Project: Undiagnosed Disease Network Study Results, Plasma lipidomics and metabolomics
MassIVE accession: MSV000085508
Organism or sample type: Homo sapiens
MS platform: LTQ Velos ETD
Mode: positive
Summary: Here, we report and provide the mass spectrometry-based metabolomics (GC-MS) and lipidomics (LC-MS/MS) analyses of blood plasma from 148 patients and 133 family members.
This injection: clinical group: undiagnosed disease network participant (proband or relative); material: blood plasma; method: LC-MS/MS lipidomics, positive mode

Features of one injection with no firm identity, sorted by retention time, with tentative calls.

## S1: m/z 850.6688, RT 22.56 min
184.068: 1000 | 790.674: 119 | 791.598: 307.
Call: Ion formula probably C50H93NO7P+. This scan alone may not settle the call. Much of the strong signal is not assigned to this ion.

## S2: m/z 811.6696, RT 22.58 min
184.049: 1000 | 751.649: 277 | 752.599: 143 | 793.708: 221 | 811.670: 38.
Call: Probably SM 42:3;O2, C47H91N2O6P, as [M+H]+. This scan alone may not settle the call.
Annotated peaks: 751.649 C45H88N2O4P+ (loss of C2H4O2) | 811.670 C47H92N2O6P+ precursor

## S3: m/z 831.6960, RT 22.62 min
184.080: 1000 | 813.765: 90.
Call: Ion formula probably C47H96N2O7P+. Another ion of the same compound would help confirm this.

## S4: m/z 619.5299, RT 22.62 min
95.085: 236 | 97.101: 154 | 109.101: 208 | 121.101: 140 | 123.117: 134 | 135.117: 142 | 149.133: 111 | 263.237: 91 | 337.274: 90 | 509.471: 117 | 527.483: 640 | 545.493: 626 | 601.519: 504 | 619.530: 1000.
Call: C39H71O5+; most likely C39H70O5 as [M+H]+. No structure assigned.
Annotated peaks: 95.085 C7H11+ | 97.101 C7H13+ | 109.101 C8H13+ | 121.101 C9H13+ | 123.117 C9H15+ | 135.117 C10H15+ | 149.133 C11H17+ | 263.237 C18H31O+ | 337.274 C21H37O3+ | 509.471 C36H61O+ (loss of C3H10O4) | 527.483 C36H63O2+ (loss of C3H8O3) | 545.493 C36H65O3+ (loss of C3H6O2) | 601.519 C39H69O4+ (loss of H2O) | 619.530 C39H71O5+ precursor

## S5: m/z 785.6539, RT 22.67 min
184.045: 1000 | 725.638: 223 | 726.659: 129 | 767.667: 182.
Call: Ion formula probably C45H90N2O6P+.

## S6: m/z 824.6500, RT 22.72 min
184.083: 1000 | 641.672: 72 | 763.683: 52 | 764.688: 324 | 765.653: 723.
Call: Ion formula probably C48H91NO7P+. This scan alone may not settle the call.

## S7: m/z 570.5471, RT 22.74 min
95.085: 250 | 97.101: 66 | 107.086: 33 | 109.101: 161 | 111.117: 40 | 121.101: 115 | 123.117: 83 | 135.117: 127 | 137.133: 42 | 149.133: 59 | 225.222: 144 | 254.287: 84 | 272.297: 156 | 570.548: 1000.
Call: Small ions: 149.133 C11H17+, 137.133 C10H17+, 135.117 C10H15+, 123.117 C9H15+, 121.101 C9H13+, 111.117 C8H15+, 109.101 C8H13+, 107.086 C8H11+, 97.101 C7H13+, 95.085 C7H11+.

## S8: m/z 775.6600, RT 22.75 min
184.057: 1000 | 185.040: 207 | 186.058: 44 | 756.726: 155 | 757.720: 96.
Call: Ion formula probably C44H90N2O6P+. What was isolated is the M+2 isotope of that ion.

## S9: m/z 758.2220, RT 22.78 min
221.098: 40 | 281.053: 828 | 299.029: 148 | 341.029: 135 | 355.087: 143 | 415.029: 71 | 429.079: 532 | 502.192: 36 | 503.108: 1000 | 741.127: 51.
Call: Likely siloxane background ion. This scan alone may not settle the call.

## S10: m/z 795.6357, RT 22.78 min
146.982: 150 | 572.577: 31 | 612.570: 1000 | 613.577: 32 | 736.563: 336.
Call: C44H89N2NaO6P+; most likely C44H89N2O6P as [M+Na]+. No structure assigned. Likely class: Sphingolipids.
Annotated peaks: 146.982 C2H5NaO4P+ | 736.563 C41H80NNaO6P+ (loss of C3H9N)

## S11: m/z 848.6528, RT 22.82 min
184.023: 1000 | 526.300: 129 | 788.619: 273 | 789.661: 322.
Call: Ion formula probably C50H91NO7P+. This scan alone may not settle the call.

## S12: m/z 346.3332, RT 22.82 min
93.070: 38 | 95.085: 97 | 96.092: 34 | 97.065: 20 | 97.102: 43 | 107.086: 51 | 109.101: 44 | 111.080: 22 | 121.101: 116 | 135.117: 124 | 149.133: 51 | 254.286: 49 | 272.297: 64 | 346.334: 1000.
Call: Small ions: 135.117 C10H15+, 121.101 C9H13+, 111.080 C7H11O+, 109.101 C8H13+, 107.086 C8H11+, 97.102 C7H13+, 97.065 C6H9O+, 95.085 C7H11+, 93.070 C7H9+.

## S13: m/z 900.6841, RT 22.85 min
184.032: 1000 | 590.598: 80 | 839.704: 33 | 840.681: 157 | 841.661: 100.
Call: Ion formula probably C54H95NO7P+. This scan alone may not settle the call.

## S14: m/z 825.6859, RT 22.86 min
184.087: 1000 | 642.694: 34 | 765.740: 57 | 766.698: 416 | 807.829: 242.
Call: Probably SM 43:3;O2, C48H93N2O6P, as [M+H]+. This scan alone may not settle the call.

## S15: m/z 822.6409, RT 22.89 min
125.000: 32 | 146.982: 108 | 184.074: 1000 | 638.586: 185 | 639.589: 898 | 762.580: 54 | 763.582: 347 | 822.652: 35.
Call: A weak lead: PC O-40:5, C48H88NO7P, [M+H]+.
Annotated peaks: 184.074 C5H15NO4P+ | 638.586 C43H76NO2+ (loss of C5H13O5P) | 639.589 C47H75+ (loss of CH14NO7P) | 762.580 C45H81NO6P+ (loss of C3H8O)

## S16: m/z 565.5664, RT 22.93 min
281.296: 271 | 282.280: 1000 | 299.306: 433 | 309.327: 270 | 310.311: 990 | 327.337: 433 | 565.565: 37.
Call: Likely N-[2-(hexadecanoylamino)ethyl]octadecanamide, CCCCCCCCCCCCCCCCCC(=O)NCCNC(=O)CCCCCCCCCCCCCCC or a close isomer (C36H72N2O2, [M+H]+). Likely class: Fatty Acyls.
Possible structures for C36H72N2O2 [M+H]+ (probability): N-[2-(hexadecanoylamino)ethyl]octadecanamide, CCCCCCCCCCCCCCCCCC(=O)NCCNC(=O)CCCCCCCCCCCCCCC 0.73 | something else 0.27
Annotated peaks: 281.296 C18H37N2+ | 282.280 C18H36NO+ | 299.306 C18H39N2O+ | 309.327 C20H41N2+ | 310.311 C20H40NO+ | 327.337 C20H43N2O+ | 565.565 C36H73N2O2+ precursor

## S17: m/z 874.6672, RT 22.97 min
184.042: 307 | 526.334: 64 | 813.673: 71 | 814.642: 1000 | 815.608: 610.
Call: Ion formula probably C52H93NO7P+. This scan alone may not settle the call.

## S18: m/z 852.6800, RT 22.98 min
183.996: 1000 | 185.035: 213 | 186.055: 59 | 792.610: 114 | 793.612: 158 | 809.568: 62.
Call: C50H95NO7P+; most likely C50H94NO7P as [M+H]+. No structure assigned. This scan alone may not settle the call.
Annotated peaks: 186.055 C11H8NO2+ | 793.612 C47H86O7P+ (loss of C3H9N)

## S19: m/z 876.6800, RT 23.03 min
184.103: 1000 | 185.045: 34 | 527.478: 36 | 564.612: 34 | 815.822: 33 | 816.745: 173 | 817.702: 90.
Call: Ion formula probably C52H95NO7P+. This scan alone may not settle the call.

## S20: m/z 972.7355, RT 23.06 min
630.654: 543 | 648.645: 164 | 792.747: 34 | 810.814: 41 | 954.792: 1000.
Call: Ion formula probably C54H102NO13+. This scan alone may not settle the call. Much of the strong signal is not assigned to this ion.

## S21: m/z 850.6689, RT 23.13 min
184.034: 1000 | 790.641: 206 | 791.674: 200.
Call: Ion formula C50H93NO7P+; adduct and structure open. This scan alone may not settle the call. Much of the strong signal is not assigned to this ion.

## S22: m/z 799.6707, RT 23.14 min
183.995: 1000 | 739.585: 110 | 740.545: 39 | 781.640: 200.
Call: Ion formula probably C46H92N2O6P+. This scan alone may not settle the call.

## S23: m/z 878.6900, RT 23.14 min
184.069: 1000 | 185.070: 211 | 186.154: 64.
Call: Ion formula probably C52H95NO7P+. What was isolated is the M+2 isotope of that ion.

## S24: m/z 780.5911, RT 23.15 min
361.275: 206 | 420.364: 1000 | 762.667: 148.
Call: Ion formula probably C45H83NO7P+. This scan alone may not settle the call.
Annotated peaks: 361.275 C23H37O3+ | 420.364 C30H46N+

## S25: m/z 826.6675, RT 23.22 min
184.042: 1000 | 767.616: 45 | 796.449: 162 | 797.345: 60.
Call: Ion formula probably C48H93NO7P+. This scan alone may not settle the call. Much of the strong signal is not assigned to this ion.

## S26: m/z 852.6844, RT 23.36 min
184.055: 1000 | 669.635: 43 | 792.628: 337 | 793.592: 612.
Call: Ion formula probably C50H95NO7P+. This scan alone may not settle the call. Much of the strong signal is not assigned to this ion.

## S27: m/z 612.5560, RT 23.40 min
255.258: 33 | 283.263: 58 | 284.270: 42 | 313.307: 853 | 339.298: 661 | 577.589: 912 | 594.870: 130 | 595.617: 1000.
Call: Ion formula C37H74NO5+; adduct and structure open. This scan alone may not settle the call. Much of the strong signal is not assigned to this ion.

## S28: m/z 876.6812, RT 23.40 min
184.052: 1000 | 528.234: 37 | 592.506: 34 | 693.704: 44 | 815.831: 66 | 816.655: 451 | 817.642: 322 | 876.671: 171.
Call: A weak lead: PC O-44:6, C52H94NO7P, [M+H]+. This scan alone may not settle the call.

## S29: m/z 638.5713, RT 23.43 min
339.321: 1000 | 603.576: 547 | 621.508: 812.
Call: Ion formula probably C39H76NO5+. This scan alone may not settle the call. Much of the strong signal is not assigned to this ion.
